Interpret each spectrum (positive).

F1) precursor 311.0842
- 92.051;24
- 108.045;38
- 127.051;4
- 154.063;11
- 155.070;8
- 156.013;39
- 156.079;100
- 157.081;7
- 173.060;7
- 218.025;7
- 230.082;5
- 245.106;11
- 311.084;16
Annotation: Likely Sulfadimethoxine, COc1cc(NS(=O)(=O)c2ccc(N)cc2)nc(OC)n1 (C12H14N4O4S, [M+H]+). (p = 0.79). RT = 233 s.
Peak formulas, by exact mass: 92.051 C6H6N+ (*c1ccc(N)cc1); 108.045 C6H6NO+; 127.051 C5H7N2O2+; 155.070 C8H11O3+; 156.013 C6H6NO2S+ (*S(=O)(=O)c1ccc(N)cc1); 245.106 C12H13N4O2+; 311.084 precursor
Ranked candidates for C12H14N4O4S [M+H]+: Sulfadimethoxine, COc1cc(NS(=O)(=O)c2ccc(N)cc2)nc(OC)n1: 0.79; sulphamoprine, COc1cc(OC)nc(NS(=O)(=O)c2ccc(N)cc2)n1: 0.09; Sulfadoxine, COc1ncnc(NS(=O)(=O)c2ccc(N)cc2)c1OC: 0.05; none of these: 0.07

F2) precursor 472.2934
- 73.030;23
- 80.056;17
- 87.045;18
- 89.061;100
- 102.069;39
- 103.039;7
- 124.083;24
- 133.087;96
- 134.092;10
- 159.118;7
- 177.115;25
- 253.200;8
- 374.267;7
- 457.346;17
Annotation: Tentative composition C24H42NO8+. This scan alone may not settle the call. (p = 0.74). RT = 233 s.
Peak formulas, by exact mass: 73.030 C3H5O2+; 87.045 C4H7O2+; 89.061 C4H9O2+; 103.039 C4H7O3+; 133.087 C6H13O3+; 159.118 C12H15+

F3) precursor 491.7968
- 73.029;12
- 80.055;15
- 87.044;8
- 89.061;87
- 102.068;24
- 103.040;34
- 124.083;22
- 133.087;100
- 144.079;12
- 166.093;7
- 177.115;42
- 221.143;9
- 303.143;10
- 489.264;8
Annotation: Low-mass fragments fit 89.061 C4H9O2+, 87.044 C4H7O2+, 73.029 C3H5O2+. RT = 234 s

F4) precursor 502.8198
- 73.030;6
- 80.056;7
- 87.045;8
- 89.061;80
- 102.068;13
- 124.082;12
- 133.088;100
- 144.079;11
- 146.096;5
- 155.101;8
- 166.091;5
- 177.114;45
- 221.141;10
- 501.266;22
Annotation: Low-mass fragments fit 89.061 C4H9O2+, 87.045 C4H7O2+, 73.030 C3H5O2+. RT = 235 s

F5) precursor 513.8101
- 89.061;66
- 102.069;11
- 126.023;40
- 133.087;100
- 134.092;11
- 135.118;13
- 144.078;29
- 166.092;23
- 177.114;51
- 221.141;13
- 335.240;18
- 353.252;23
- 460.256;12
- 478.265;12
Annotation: Low-mass fragments fit 89.061 C4H9O2+. RT = 236 s

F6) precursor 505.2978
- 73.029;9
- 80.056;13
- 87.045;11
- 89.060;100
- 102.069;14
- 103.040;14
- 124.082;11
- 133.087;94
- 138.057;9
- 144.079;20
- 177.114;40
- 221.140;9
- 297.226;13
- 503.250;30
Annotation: Low-mass fragments fit 89.060 C4H9O2+, 87.045 C4H7O2+, 73.029 C3H5O2+. RT = 236 s

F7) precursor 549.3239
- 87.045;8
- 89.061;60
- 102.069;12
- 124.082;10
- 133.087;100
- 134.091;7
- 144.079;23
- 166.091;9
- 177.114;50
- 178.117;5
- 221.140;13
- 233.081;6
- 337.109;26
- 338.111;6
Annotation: Low-mass fragments fit 89.061 C4H9O2+, 87.045 C4H7O2+. RT = 240 s

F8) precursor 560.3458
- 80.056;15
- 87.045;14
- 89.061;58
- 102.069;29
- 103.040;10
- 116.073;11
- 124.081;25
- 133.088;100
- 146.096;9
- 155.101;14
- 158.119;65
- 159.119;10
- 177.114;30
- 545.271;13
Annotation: Low-mass fragments fit 116.073 C5H10NO2+, 89.061 C4H9O2+, 87.045 C4H7O2+. RT = 243 s

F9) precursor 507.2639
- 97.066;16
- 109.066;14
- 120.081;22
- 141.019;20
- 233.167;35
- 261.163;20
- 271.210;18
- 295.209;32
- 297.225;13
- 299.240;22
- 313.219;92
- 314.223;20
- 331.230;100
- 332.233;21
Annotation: Mass differences fit C6H8O6 to 331.230. RT = 250 s

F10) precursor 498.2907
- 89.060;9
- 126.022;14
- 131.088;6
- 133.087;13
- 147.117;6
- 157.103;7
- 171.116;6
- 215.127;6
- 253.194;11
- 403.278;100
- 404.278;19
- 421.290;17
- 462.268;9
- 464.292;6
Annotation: Tentative composition C26H44NO6S+. (p = 0.80). RT = 257 s.
Peak formulas, by exact mass: 126.022 C2H8NO3S+; 131.088 C7H15S+; 147.117 C11H15+; 157.103 C12H13+; 171.116 C13H15+; 215.127 C11H19O4+; 253.194 C19H25+; 404.278 C24H38NO4+; 462.268 C26H40NO4S+

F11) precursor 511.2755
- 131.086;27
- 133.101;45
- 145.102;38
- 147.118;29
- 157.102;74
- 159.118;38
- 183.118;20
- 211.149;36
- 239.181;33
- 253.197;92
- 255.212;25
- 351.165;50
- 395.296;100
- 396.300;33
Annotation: C27H43O7S+; most likely C27H42O7S as [M+H]+. No structure assigned. (p = 0.75). RT = 268 s.
Peak formulas, by exact mass: 131.086 C10H11+; 133.101 C10H13+; 145.102 C11H13+; 147.118 C11H15+; 157.102 C12H13+; 159.118 C12H15+; 183.118 C14H15+; 211.149 C16H19+; 255.212 C19H27+; 351.165 C19H27O4S+; 395.296 C24H43O2S+

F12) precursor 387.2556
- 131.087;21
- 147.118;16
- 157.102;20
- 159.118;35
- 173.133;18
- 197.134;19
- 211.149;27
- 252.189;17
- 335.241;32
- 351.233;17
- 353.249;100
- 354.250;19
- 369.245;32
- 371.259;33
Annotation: The ion is C24H35O4+. Likely class: Steroids and steroid derivatives. This scan alone may not settle the call. (p = 0.94). RT = 268 s.
Peak formulas, by exact mass: 131.087 C10H11+; 147.118 C11H15+; 157.102 C12H13+; 159.118 C12H15+; 173.133 C13H17+; 197.134 C15H17+; 211.149 C16H19+; 351.233 C24H31O2+; 369.245 C24H33O3+

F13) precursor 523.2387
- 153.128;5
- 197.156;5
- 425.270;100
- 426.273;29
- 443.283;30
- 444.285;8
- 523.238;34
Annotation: Mass differences fit SO3 to 443.283. Formula candidates: C27H41O6P2+, score 0.38. RT = 268 s

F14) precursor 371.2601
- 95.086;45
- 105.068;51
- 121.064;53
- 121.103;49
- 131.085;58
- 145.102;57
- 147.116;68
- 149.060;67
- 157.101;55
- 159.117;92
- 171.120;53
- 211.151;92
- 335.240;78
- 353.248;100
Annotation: Tentative composition C24H35O3+. (p = 0.75). RT = 272 s.
Peak formulas, by exact mass: 95.086 C7H11+; 105.068 C8H9+; 121.064 C8H9O+; 121.103 C9H13+; 131.085 C10H11+; 145.102 C11H13+; 147.116 C11H15+; 149.060 C9H9O2+; 157.101 C12H13+; 159.117 C12H15+; 335.240 C24H31O+; 353.248 C24H33O2+

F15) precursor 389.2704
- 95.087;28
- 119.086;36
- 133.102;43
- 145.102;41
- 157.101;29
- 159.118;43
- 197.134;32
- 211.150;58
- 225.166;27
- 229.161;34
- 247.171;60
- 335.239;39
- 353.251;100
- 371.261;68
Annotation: [M+H-2H2O]+ of C24H40O6; probably CC(CCC(=O)O)C1CCC2C3C(O)C(O)C4CC(O)CCC4(C)C3CC(O)C12C or a near isomer. Likely class: Steroids and steroid derivatives. (p = 0.81). RT = 273 s.
Peak formulas, by exact mass: 95.087 C7H11+; 119.086 C9H11+; 133.102 C10H13+; 145.102 C11H13+; 157.101 C12H13+; 159.118 C12H15+; 197.134 C15H17+; 211.150 C16H19+; 225.166 C17H21+; 229.161 C16H21O+; 247.171 C16H23O2+; 335.239 C24H31O+; 353.251 C24H33O2+; 371.261 C24H35O3+
Ranked candidates: 3beta,7alpha,12alpha-Trihydroxychol-5-en-24-oic Acid, CC(CCC(=O)O)C1CCC2C3C(O)C=C4CC(O)CCC4(C)C3CC(O)C12C as [M+H-H2O]+: 0.11; CC(CCC(=O)O)C1CCC2C3C(O)C(O)C4CC(O)CCC4(C)C3CC(O)C12C as [M+H-2H2O]+: 0.05; CC(CCC(=O)O)C1CCC2C3C(=O)C(O)C4CC(O)CCC4(C)C3CCC12C as [M+H-H2O]+: 0.04; none of these: 0.80

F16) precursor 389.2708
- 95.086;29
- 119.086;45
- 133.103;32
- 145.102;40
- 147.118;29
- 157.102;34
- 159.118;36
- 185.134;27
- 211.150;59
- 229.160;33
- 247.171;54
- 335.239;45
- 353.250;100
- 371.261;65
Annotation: [M+H-2H2O]+ of C24H40O6; probably CC(CCC(=O)O)C1CCC2C3C(O)C(O)C4CC(O)CCC4(C)C3CC(O)C12C or a near isomer. Likely class: Steroids and steroid derivatives. (p = 0.82). RT = 274 s.
Peak formulas, by exact mass: 95.086 C7H11+; 119.086 C9H11+; 133.103 C10H13+; 145.102 C11H13+; 147.118 C11H15+; 157.102 C12H13+; 159.118 C12H15+; 185.134 C14H17+; 211.150 C16H19+; 229.160 C16H21O+; 247.171 C16H23O2+; 335.239 C24H31O+; 353.250 C24H33O2+; 371.261 C24H35O3+
Ranked candidates: 3beta,7alpha,12alpha-Trihydroxychol-5-en-24-oic Acid, CC(CCC(=O)O)C1CCC2C3C(O)C=C4CC(O)CCC4(C)C3CC(O)C12C as [M+H-H2O]+: 0.11; CC(CCC(=O)O)C1CCC2C3C(O)C(O)C4CC(O)CCC4(C)C3CC(O)C12C as [M+H-2H2O]+: 0.05; CC(CCC(=O)O)C1CCC2C3C(=O)C(O)C4CC(O)CCC4(C)C3CCC12C as [M+H-H2O]+: 0.04; none of these: 0.80

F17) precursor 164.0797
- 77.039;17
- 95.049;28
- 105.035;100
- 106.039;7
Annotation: C10H11O2+; most likely C10H10O2 as [M+H]+. No structure assigned. The selected precursor is its M+1 isotope peak. (p = 0.91). RT = 277 s

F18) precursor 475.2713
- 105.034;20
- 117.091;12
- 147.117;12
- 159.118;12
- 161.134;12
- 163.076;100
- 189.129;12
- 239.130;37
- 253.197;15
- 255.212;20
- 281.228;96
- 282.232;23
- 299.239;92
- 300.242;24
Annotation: Tentative composition C27H39O7+. (p = 0.68). RT = 278 s.
Peak formulas, by exact mass: 105.034 C7H5O+; 117.091 C6H13O2+; 147.117 C11H15+; 159.118 C12H15+; 161.134 C12H17+; 163.076 C10H11O2+; 189.129 C13H17O+; 239.130 C13H19O4+; 253.197 C19H25+; 255.212 C19H27+; 281.228 C21H29+; 299.239 C21H31O+

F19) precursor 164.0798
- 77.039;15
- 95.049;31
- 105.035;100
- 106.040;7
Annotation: C10H11O2+; most likely C10H10O2 as [M+H]+. No structure assigned. The selected precursor is its M+1 isotope peak. (p = 0.90). RT = 278 s

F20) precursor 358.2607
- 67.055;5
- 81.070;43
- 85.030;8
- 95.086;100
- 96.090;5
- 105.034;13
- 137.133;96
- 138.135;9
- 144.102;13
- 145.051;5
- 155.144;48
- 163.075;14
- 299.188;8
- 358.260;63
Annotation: C19H36NO5+; most likely C19H35NO5 as [M+H]+. No structure assigned. (p = 0.78). RT = 282 s.
Peak formulas, by exact mass: 67.055 C5H7+; 81.070 C6H9+; 85.030 C4H5O2+; 95.086 C7H11+; 105.034 C7H5O+; 137.133 C10H17+; 144.102 C7H14NO2+; 145.051 C6H9O4+; 155.144 C10H19O+; 163.075 C10H11O2+; 299.188 C16H27O5+; 358.260 precursor

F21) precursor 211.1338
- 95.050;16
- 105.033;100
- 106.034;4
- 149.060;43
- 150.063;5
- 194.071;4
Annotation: C12H19O3+; most likely C12H18O3 as [M+H]+. No structure assigned. (p = 0.84). RT = 298 s.
Peak formulas, by exact mass: 95.050 C6H7O+; 105.033 C7H5O+; 149.060 C9H9O2+

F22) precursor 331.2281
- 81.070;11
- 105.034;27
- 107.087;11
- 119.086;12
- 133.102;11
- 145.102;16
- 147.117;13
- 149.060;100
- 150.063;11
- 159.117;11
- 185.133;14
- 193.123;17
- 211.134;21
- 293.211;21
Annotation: Tentative composition C21H31O3+. (p = 0.84). RT = 299 s.
Peak formulas, by exact mass: 81.070 C6H9+; 105.034 C7H5O+; 107.087 C8H11+; 119.086 C9H11+; 133.102 C10H13+; 145.102 C11H13+; 147.117 C11H15+; 149.060 C9H9O2+; 159.117 C12H15+; 185.133 C14H17+; 193.123 C12H17O2+; 211.134 C12H19O3+; 293.211 C18H29O3+
Ranked candidates for C21H30O3 [M+H]+: Bezisterim, C#CC1(O)CCC2C3C(O)C=C4CC(O)CCC4(C)C3CCC21C: 0.10; Trestolone acetate, CC(=O)OC1CCC2C3C(C)CC4=CC(=O)CCC4C3CCC12C: 0.08; none of these: 0.82

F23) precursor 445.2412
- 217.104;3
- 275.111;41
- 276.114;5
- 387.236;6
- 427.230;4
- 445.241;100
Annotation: Formula candidates: C29H33O4+, score 0.71. Under C29H33O4+: peaks explained: 427.230 C29H31O3+, 387.236 C27H31O2+, 275.111 C19H15O2+, 217.104 C17H13+. RT = 304 s

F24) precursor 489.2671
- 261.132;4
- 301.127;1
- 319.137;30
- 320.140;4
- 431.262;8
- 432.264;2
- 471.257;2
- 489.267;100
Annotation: C22H42NaO10+; most likely C22H42O10 as [M+Na]+. No structure assigned. (p = 0.78). RT = 307 s.
Peak formulas, by exact mass: 301.127 C12H22NaO7+; 471.257 C22H40NaO9+; 489.267 precursor

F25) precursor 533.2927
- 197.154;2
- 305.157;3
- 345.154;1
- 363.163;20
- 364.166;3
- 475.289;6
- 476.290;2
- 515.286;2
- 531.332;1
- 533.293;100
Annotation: C24H46NaO11+; most likely C24H46O11 as [M+Na]+. No structure assigned. (p = 0.86). RT = 310 s.
Peak formulas, by exact mass: 345.154 C14H26NaO8+; 515.286 C24H44NaO10+; 533.293 precursor

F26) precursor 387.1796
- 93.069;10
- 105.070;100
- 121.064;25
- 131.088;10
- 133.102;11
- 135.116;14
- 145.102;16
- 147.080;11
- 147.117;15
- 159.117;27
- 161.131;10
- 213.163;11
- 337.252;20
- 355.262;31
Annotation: C22H27O6+; most likely C22H26O6 as [M+H]+. No structure assigned. This scan alone may not settle the call. (p = 0.86). RT = 318 s.
Peak formulas, by exact mass: 93.069 C7H9+; 105.070 C8H9+; 121.064 C8H9O+; 131.088 C10H11+; 133.102 C10H13+; 135.116 C10H15+; 145.102 C11H13+; 147.080 C10H11O+; 147.117 C11H15+; 159.117 C12H15+; 161.131 C12H17+; 213.163 C16H21+
Ranked candidates for C22H26O6 [M+H]+: Cc1ccc(C2OC3COC(c4ccc(C)cc4)OC3C(C(O)CO)O2)cc1: 0.46; Cc1ccc(C2OCC(C3OC(c4ccc(C)cc4)OC3C(O)CO)O2)cc1: 0.05; Cc1ccc(C2OCC(C(O)C(O)C3COC(c4ccc(C)cc4)O3)O2)cc1: 0.03; none of these: 0.46

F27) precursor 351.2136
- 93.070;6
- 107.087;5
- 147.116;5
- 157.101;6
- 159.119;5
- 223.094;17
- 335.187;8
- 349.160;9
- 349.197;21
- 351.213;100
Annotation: The ion is C20H31O5+. This scan alone may not settle the call. RT = 328 s

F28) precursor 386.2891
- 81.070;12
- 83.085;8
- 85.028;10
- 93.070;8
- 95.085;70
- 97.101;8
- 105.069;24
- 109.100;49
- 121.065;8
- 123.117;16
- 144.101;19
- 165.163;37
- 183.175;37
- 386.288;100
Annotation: C21H40NO5+; most likely C21H39NO5 as [M+H]+. No structure assigned. This scan alone may not settle the call. (p = 0.78). RT = 330 s.
Peak formulas, by exact mass: 81.070 C6H9+; 83.085 C6H11+; 85.028 C4H5O2+; 93.070 C7H9+; 95.085 C7H11+; 97.101 C7H13+; 105.069 C8H9+; 109.100 C8H13+; 121.065 C8H9O+; 123.117 C9H15+; 144.101 C7H14NO2+; 165.163 C12H21+; 183.175 C12H23O+; 386.288 precursor

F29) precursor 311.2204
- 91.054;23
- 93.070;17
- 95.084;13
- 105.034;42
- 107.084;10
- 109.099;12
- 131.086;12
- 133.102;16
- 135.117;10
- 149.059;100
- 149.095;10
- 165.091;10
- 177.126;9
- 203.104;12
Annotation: The ion is C18H31O4+. This scan alone may not settle the call. (p = 0.96). RT = 332 s.
Peak formulas, by exact mass: 91.054 C7H7+; 93.070 C7H9+; 95.084 C7H11+; 105.034 C7H5O+; 107.084 C8H11+; 131.086 C10H11+; 133.102 C10H13+; 135.117 C10H15+; 149.059 C9H9O2+; 149.095 C10H13O+; 165.091 C10H13O2+; 177.126 C12H17O+

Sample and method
Source: Homo sapiens
MS platform: maXis
Preparation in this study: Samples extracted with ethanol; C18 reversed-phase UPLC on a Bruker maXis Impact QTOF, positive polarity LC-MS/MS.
Clinical group: healthy late preterm infant
Method: C18 RP-UPLC maXis Impact positive mode
Material: feces
